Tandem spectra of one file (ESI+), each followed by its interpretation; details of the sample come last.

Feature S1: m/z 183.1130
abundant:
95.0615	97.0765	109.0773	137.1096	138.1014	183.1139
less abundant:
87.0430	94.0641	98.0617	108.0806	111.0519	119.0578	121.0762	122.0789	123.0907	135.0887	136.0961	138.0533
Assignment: C9H15N2O2+; most likely C9H14N2O2 as [M+H]+. No structure assigned. Retention 1.2 min.

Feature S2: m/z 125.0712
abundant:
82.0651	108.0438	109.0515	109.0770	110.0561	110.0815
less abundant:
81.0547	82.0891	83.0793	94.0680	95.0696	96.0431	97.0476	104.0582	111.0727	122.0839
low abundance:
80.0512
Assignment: C6H9N2O+; most likely C6H8N2O as [M+H]+. No structure assigned. Estimated probability 0.80. Retention 1.2 min.
Assigned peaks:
  82.0651: C5H8N+ loss of HNCO
  96.0431: C5H6NO+ loss of CH3N
  108.0438: C6H6NO+ loss of NH3
  109.0515: C6H7NO+•
Chance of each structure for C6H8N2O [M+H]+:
  17% 4,6-dimethyl-1H-pyrimidin-2-one, Cc1cc(C)[nH]c(=O)n1
  9% 5,6-dimethyl-1-oxidopyrimidin-1-ium, Cc1cnc[n+]([O-])c1C
  74% other

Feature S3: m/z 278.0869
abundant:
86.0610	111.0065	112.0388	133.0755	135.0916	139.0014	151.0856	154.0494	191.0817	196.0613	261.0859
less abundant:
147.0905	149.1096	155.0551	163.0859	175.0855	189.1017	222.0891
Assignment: Small ions: 112.0388 C5H6NO2+, 86.0610 C4H8NO+. Retention 1.2 min.

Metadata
Sample origin: Solanum tuberosum
Instrument: maXis Impact
Preparation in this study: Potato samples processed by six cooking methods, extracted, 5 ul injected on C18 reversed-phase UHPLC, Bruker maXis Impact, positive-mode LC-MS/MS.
Sample metadata: strain: Russet Burbank; method: C18 reversed-phase, positive polarity, maXis Impact; treatment: Chips; material: potato tuber; flesh color: White
Dataset: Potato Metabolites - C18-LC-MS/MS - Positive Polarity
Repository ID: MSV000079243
